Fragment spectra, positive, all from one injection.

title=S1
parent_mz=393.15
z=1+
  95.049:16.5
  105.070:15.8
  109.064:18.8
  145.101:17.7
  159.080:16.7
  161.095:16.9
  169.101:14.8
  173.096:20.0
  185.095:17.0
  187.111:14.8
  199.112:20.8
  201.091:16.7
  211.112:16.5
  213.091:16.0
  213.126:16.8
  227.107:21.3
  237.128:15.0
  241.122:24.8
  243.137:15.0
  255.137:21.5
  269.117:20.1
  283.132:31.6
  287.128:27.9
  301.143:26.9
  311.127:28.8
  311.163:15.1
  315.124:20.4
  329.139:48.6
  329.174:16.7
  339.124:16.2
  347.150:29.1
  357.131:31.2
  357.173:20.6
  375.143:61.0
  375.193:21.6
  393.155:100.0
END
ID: Probably not a sample metabolite as such: calcium adduct ion, CaC15H31NO6S+. Retention 280 s.

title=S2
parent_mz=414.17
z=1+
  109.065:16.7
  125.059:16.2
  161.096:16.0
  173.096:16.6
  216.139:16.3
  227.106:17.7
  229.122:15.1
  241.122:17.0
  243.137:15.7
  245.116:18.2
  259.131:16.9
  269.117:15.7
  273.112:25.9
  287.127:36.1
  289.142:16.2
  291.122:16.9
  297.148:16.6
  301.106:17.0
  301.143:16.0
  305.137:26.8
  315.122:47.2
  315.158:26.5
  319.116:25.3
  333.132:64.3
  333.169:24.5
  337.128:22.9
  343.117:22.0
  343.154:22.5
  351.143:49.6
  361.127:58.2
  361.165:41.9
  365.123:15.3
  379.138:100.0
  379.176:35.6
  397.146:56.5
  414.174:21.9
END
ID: Likely metal adduct ion. Retention 284 s.

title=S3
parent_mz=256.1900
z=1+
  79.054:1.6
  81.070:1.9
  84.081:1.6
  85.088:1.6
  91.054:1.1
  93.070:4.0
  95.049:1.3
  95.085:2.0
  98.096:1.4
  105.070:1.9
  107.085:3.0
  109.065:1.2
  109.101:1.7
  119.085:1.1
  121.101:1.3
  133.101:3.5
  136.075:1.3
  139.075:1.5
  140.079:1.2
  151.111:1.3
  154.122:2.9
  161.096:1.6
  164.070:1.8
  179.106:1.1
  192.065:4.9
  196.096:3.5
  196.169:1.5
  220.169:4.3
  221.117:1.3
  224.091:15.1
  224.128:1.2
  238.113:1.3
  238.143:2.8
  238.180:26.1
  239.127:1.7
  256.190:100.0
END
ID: By mass alone: 154.122 C9H16NO+, 151.111 C10H15O+, 139.075 C8H11O2+, 109.101 C8H13+, 107.085 C8H11+, 98.096 C6H12N+, 95.085 C7H11+, 93.070 C7H9+, 84.081 C5H10N+, 81.070 C6H9+, 79.054 C6H7+. Retention 280 s.

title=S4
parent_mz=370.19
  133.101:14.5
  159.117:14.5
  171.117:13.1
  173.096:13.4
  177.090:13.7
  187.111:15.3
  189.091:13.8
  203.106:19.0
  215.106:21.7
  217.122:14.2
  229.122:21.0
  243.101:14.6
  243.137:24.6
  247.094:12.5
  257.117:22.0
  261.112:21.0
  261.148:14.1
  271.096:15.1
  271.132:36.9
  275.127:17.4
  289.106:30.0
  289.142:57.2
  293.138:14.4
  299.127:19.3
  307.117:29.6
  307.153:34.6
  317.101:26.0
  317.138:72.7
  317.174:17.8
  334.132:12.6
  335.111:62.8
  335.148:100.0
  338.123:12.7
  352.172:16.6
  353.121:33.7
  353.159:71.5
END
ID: Probably not a sample metabolite as such: calcium adduct ion, CaC17H32NO5+. Retention 291 s.

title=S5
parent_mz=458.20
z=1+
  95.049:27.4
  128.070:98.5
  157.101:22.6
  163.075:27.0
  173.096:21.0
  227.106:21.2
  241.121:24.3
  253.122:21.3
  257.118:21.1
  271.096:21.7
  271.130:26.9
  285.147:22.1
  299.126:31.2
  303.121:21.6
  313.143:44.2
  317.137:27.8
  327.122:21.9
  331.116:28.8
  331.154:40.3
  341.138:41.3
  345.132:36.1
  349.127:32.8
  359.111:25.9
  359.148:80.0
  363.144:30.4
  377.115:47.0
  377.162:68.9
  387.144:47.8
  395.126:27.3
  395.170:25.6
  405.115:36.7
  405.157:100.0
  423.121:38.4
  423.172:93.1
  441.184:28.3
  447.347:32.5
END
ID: By mass alone: 157.101 C12H13+, 128.070 C6H10NO2+, 95.049 C6H7O+. Retention 270 s.

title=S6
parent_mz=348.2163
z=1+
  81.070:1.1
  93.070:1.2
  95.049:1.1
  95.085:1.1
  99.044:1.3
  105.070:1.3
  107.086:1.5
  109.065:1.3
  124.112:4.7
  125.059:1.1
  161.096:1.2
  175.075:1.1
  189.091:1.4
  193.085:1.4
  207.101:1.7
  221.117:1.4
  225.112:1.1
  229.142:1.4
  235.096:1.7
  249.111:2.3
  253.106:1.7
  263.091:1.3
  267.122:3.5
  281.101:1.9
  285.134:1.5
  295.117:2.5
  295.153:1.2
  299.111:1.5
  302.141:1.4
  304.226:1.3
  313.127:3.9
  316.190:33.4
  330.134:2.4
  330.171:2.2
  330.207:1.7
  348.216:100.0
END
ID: By mass alone: 124.112 C8H14N+. Retention 293 s.

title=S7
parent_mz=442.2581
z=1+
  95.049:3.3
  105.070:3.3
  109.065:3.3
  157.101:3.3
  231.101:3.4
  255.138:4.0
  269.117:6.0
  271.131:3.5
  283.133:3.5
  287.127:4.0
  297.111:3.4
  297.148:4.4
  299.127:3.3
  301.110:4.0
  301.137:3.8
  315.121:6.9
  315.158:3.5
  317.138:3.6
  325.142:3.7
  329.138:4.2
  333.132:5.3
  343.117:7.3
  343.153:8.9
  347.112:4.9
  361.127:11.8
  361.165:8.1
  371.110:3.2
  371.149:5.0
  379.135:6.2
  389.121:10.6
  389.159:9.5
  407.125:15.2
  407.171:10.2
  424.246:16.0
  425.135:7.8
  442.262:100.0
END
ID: By mass alone: 157.101 C12H13+, 109.065 C7H9O+, 105.070 C8H9+, 95.049 C6H7O+. Retention 275 s.

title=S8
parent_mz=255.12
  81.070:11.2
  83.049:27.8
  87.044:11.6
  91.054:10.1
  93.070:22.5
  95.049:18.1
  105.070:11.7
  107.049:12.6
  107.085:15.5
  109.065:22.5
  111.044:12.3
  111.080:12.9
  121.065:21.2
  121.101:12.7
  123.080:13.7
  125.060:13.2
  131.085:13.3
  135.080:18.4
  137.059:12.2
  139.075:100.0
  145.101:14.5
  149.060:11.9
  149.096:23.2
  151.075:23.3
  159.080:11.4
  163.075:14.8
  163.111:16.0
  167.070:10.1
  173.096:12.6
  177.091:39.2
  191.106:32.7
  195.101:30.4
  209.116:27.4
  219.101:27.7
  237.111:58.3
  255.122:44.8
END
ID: By mass alone: 131.085 C10H11+, 111.080 C7H11O+, 105.070 C8H9+, 93.070 C7H9+, 91.054 C7H7+, 87.044 C4H7O2+, 83.049 C5H7O+, 81.070 C6H9+. Retention 280 s.

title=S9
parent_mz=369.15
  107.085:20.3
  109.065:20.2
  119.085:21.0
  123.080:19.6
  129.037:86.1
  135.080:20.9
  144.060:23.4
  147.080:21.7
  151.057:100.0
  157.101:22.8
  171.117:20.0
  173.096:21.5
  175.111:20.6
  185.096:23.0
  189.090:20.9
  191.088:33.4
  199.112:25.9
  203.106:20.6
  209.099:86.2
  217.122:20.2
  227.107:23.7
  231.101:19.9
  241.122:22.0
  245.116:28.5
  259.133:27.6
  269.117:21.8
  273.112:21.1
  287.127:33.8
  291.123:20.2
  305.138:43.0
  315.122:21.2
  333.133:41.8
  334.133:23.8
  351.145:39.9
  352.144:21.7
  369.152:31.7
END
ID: By mass alone: 171.117 C13H15+, 157.101 C12H13+, 135.080 C9H11O+, 123.080 C8H11O+, 119.085 C9H11+, 109.065 C7H9O+, 107.085 C8H11+. Retention 270 s.

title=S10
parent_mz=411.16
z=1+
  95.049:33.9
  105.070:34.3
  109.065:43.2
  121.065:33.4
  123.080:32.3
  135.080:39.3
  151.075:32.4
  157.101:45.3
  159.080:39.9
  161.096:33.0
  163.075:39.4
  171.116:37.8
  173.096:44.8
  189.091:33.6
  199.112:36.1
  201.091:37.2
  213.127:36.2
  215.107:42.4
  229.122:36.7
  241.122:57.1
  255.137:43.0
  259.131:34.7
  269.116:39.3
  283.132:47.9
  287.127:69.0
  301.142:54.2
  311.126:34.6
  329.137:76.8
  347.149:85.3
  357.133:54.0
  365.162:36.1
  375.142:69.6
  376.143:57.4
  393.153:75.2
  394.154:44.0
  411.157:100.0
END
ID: Likely metal adduct ion. Retention 292 s.

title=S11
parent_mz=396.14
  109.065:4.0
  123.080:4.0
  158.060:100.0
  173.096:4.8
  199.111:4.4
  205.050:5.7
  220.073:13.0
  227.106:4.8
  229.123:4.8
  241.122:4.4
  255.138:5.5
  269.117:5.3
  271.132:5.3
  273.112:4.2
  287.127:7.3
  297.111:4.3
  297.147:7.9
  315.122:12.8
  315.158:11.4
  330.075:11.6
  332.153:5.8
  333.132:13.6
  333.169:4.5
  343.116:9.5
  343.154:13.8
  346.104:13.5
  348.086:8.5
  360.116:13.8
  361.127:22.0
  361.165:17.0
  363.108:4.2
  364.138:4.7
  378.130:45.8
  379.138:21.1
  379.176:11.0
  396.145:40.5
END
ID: Unassigned. Retention 288 s.

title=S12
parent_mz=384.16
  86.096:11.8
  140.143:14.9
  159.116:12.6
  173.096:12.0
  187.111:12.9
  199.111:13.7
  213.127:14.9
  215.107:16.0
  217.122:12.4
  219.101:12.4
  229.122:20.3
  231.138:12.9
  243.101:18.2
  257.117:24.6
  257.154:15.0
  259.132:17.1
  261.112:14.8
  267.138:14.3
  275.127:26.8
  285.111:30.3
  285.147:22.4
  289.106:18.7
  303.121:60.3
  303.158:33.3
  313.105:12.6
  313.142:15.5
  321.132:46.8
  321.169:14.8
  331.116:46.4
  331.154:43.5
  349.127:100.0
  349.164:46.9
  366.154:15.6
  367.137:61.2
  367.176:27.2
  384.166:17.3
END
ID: Probably not a sample metabolite as such: calcium adduct ion, CaC13H32N2O6S+. Retention 282 s.

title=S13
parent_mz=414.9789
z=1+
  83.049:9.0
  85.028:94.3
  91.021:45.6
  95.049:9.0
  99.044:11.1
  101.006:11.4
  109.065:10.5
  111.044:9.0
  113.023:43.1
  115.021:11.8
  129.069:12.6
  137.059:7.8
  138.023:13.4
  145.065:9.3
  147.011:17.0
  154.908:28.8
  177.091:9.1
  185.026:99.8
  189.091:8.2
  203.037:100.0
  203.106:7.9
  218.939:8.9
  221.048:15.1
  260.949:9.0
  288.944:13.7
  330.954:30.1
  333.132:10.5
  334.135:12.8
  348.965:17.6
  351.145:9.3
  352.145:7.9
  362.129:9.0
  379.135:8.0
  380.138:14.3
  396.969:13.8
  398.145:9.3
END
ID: By mass alone: 129.069 C10H9+, 113.023 C5H5O3+, 111.044 C6H7O2+, 109.065 C7H9O+, 99.044 C5H7O2+, 95.049 C6H7O+, 85.028 C4H5O2+, 83.049 C5H7O+. Retention 268 s.

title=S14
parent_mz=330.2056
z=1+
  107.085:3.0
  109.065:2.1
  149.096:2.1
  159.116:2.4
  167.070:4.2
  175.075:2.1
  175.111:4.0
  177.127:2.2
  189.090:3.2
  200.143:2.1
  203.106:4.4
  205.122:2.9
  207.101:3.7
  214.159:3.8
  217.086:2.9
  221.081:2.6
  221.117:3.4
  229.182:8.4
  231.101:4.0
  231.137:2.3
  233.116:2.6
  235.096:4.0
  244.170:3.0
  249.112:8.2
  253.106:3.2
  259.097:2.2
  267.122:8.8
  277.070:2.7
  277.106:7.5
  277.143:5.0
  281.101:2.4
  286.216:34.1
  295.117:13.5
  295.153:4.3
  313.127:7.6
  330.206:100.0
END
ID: By mass alone: 159.116 C12H15+, 149.096 C10H13O+, 109.065 C7H9O+, 107.085 C8H11+. Retention 277 s.

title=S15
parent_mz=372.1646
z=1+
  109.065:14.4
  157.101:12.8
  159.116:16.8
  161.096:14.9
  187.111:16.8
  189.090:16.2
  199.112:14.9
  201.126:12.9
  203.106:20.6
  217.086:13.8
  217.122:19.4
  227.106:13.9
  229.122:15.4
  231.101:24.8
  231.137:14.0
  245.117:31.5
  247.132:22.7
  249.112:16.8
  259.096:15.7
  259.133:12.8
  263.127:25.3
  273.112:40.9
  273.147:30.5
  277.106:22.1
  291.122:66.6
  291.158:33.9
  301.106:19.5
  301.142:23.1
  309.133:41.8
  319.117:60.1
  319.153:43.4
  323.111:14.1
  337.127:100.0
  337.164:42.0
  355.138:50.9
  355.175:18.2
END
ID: By mass alone: 159.116 C12H15+, 157.101 C12H13+, 109.065 C7H9O+. Retention 287 s.

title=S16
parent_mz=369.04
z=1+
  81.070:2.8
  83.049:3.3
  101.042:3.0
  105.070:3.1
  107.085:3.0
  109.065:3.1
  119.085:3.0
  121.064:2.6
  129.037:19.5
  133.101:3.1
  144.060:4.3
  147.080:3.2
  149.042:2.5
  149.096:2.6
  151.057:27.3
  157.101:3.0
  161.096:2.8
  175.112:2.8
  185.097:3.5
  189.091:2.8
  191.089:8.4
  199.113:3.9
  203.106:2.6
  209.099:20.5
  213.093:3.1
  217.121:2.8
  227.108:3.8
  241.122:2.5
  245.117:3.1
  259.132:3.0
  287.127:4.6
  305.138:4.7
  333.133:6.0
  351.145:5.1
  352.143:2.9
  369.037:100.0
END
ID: By mass alone: 157.101 C12H13+, 149.096 C10H13O+, 121.064 C8H9O+, 119.085 C9H11+, 109.065 C7H9O+, 107.085 C8H11+, 105.070 C8H9+, 83.049 C5H7O+, 81.070 C6H9+. Retention 269 s.
